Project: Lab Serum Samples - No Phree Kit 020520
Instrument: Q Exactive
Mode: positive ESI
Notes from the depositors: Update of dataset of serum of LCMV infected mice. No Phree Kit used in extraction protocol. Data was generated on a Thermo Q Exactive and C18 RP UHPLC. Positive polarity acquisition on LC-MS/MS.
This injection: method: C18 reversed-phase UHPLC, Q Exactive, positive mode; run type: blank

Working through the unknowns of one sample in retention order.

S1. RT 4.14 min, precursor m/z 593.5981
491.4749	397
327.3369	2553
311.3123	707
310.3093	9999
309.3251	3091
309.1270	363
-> Best ion formula, uncertain: C38H77N2O2+. The call may need more than this one scan.

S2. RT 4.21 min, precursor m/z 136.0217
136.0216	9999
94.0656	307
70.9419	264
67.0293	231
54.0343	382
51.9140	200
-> Likely formula C7H5NS ([M+H]+, ion C7H6NS+).

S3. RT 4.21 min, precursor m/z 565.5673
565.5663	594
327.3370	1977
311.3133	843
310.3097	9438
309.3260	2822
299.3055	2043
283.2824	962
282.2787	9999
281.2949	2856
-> Best ion formula, uncertain: C36H73N2O2+. The call may need more than this one scan.
